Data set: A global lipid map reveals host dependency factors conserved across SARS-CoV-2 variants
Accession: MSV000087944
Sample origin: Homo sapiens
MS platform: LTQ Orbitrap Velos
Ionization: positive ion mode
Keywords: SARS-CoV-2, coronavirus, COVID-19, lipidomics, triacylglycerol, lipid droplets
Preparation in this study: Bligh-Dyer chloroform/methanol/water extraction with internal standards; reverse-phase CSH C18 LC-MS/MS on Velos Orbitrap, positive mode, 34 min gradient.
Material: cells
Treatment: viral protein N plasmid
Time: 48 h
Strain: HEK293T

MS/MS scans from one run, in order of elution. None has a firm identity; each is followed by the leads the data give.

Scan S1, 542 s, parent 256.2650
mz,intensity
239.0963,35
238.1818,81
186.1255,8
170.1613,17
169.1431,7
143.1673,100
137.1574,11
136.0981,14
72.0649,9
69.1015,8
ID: Composition C16H34NO+; not identified further. Some main peaks are unassigned, so the spectrum may be mixed.

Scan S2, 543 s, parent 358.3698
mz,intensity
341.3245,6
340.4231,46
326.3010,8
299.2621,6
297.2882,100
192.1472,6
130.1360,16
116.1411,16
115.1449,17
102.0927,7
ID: Best ion formula, uncertain: C22H48NO2+.

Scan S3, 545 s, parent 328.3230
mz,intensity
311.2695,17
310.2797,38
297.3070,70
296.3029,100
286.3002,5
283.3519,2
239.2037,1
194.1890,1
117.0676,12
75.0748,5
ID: Best ion formula, uncertain: C20H42NO2+. Some main peaks are unassigned, so the spectrum may be mixed.

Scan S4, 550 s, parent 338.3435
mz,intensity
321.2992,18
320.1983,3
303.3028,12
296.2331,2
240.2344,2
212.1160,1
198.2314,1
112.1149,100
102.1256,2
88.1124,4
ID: Best ion formula, uncertain: C22H44NO+. This scan alone may not settle the call. Some main peaks are unassigned, so the spectrum may be mixed.

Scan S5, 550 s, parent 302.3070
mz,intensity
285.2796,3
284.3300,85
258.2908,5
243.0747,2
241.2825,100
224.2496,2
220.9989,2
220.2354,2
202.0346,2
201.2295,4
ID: Composition C18H40NO2+; not identified further. Some main peaks are unassigned, so the spectrum may be mixed.

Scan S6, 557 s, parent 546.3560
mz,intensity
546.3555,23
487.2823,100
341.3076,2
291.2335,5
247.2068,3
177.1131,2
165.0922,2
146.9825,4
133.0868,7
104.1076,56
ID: Likely the lipid LPC 18:0 (C26H54NO7P, [M+Na]+). Estimated probability 0.70.
Peak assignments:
- m/z 546.3555 C26H54NNaO7P+ precursor
- m/z 487.2823 C23H45NaO7P+
- m/z 291.2335 C19H31O2+
- m/z 104.1076 C5H14NO+

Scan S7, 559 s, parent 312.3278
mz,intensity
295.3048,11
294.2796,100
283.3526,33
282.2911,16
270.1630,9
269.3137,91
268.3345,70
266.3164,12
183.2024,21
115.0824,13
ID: Best ion formula, uncertain: C20H42NO+. This scan alone may not settle the call. Some main peaks are unassigned, so the spectrum may be mixed.

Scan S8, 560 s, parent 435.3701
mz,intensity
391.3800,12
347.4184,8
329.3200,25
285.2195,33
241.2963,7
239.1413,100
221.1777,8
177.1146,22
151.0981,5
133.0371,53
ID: Composition C24H51O6+; not identified further. This scan alone may not settle the call. Some main peaks are unassigned, so the spectrum may be mixed.

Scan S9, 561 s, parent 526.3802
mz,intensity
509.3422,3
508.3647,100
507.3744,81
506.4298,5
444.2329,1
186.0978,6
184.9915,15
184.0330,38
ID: Best ion formula, uncertain: C26H55NO7P+. What was isolated is the M+2 isotope of that ion.

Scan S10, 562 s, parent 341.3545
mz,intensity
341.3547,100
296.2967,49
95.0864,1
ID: Likely N-[3-(dimethylamino)propyl]hexadecanamide, CCCCCCCCCCCCCCCC(=O)NCCCN(C)C or a close isomer (C21H44N2O, [M+H]+). Class: Fatty Acyls. Estimated probability 0.71.
Peak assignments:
- m/z 341.3547 C21H45N2O+ precursor
- m/z 296.2967 C19H38NO+
Structure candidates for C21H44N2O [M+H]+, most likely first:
- N-[3-(dimethylamino)propyl]hexadecanamide, CCCCCCCCCCCCCCCC(=O)NCCCN(C)C (0.71)
- not listed (0.29)

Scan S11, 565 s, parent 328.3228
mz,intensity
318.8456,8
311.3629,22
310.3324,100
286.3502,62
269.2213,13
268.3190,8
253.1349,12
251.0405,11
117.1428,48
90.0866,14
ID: Best ion formula, uncertain: C20H42NO2+. Some main peaks are unassigned, so the spectrum may be mixed.

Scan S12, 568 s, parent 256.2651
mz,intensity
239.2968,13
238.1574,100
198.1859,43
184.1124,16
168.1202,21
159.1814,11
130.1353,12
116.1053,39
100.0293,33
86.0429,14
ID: Best ion formula, uncertain: C16H34NO+. This scan alone may not settle the call. Some main peaks are unassigned, so the spectrum may be mixed.

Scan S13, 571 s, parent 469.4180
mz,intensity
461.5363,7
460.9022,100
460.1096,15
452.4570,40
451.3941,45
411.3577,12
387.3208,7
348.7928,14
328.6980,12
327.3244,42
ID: Composition C31H53N2O+; not identified further. This scan alone may not settle the call. Some main peaks are unassigned, so the spectrum may be mixed.

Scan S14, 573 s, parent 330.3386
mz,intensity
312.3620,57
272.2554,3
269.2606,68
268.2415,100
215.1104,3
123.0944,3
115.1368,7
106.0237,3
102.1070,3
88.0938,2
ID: Best ion formula, uncertain: C20H44NO2+. This scan alone may not settle the call. Some main peaks are unassigned, so the spectrum may be mixed.

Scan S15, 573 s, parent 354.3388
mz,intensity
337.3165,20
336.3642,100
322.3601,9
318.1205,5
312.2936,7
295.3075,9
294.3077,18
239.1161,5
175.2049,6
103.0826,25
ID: Best ion formula, uncertain: C22H44NO2+. This scan alone may not settle the call. Some main peaks are unassigned, so the spectrum may be mixed.

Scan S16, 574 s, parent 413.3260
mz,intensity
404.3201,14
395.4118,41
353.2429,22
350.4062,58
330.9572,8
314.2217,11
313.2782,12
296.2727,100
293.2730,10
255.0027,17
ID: Composition C22H46NaO5+; not identified further. This ion alone may not settle the call. Some main peaks are unassigned, so the spectrum may be mixed.

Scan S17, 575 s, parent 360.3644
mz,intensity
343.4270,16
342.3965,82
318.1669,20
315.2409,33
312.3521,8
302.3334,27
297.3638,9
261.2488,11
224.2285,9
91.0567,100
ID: Best ion formula, uncertain: C25H46N+. This scan alone may not settle the call. Some main peaks are unassigned, so the spectrum may be mixed.

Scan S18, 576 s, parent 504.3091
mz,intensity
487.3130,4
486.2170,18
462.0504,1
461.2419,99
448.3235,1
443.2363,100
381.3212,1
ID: Best ion formula, uncertain: C23H48NNaO7P+. This scan alone may not settle the call. Some main peaks are unassigned, so the spectrum may be mixed.

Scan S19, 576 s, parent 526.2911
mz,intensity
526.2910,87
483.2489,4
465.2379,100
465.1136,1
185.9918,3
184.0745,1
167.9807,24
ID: Tentative formulas, best first: C27H41N3NaO6+ 0.13. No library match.

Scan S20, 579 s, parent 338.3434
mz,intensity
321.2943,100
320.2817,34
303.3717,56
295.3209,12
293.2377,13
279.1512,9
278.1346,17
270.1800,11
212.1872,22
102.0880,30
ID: Best ion formula, uncertain: C22H44NO+. This scan alone may not settle the call. Some main peaks are unassigned, so the spectrum may be mixed.

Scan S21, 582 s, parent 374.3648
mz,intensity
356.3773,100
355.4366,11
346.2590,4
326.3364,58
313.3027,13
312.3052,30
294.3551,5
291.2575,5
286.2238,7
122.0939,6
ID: Best ion formula, uncertain: C22H48NO3+. This ion alone may not settle the call. Some main peaks are unassigned, so the spectrum may be mixed.

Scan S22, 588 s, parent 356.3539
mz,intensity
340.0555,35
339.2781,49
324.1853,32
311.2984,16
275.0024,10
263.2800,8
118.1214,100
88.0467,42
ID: Best ion formula, uncertain: C22H46NO2+. Some main peaks are unassigned, so the spectrum may be mixed.

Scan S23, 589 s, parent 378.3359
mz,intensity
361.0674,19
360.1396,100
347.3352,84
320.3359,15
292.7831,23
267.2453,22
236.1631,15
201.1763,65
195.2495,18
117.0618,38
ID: Best ion formula, uncertain: C22H45NNaO2+. This ion alone may not settle the call. Some main peaks are unassigned, so the spectrum may be mixed.

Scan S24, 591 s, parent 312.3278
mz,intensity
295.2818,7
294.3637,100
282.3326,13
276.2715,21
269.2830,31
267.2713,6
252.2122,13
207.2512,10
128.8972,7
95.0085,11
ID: Best ion formula, uncertain: C20H42NO+. This scan alone may not settle the call. Some main peaks are unassigned, so the spectrum may be mixed.

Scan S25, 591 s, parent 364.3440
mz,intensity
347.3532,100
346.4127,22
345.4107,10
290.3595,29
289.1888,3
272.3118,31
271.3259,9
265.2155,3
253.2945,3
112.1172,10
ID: Best ion formula, uncertain: C20H46NO4+. This ion alone may not settle the call. Some main peaks are unassigned, so the spectrum may be mixed.

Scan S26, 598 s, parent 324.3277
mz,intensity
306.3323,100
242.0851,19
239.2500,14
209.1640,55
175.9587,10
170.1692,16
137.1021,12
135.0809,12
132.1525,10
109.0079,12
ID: Best ion formula, uncertain: C21H42NO+. This scan alone may not settle the call. Some main peaks are unassigned, so the spectrum may be mixed.

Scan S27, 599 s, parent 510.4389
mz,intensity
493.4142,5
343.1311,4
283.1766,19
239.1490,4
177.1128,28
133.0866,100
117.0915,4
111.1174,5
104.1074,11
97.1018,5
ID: Tentatively CCCCCCCCCCCCCCCOCCOCCOCCOCCOCCOCCO or a related isomer (C27H56O7, [M+NH4]+). Class: Organooxygen compounds. Estimated probability 0.53.
Peak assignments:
- m/z 493.4142 C27H57O7+
- m/z 283.1766 C12H27O7+
- m/z 117.0915 C6H13O2+
- m/z 111.1174 C8H15+
- m/z 97.1018 C7H13+
Structure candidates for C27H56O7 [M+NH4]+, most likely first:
- CCCCCCCCCCCCCCCOCCOCCOCCOCCOCCOCCO (0.27)
- not listed (0.73)

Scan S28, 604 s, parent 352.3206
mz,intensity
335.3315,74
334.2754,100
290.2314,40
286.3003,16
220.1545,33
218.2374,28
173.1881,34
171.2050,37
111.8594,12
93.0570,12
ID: Best ion formula, uncertain: C20H43NNaO2+. This ion alone may not settle the call. Some main peaks are unassigned, so the spectrum may be mixed.

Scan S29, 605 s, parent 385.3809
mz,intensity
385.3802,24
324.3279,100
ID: Ion C23H49N2O2+, likely [M+H]+ of C23H48N2O2; structure open. This scan alone may not settle the call. Estimated probability 0.76.
Peak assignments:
- m/z 385.3802 C23H49N2O2+ precursor
- m/z 324.3279 C21H42NO+
Structure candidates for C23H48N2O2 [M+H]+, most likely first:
- N,N-dimethyl-3-(octadecanoylamino)propan-1-amine oxide, CCCCCCCCCCCCCCCCCC(=O)NCCC[N+](C)(C)[O-] (0.29)
- N-[2-(2-hydroxyethylamino)ethyl]nonadecanamide, CCCCCCCCCCCCCCCCCCC(=O)NCCNCCO (0.05)
- not listed (0.66)

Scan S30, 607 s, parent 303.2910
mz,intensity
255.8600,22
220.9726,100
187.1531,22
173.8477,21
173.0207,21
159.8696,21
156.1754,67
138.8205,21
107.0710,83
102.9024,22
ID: Composition C18H39O3+; not identified further. This scan alone may not settle the call.
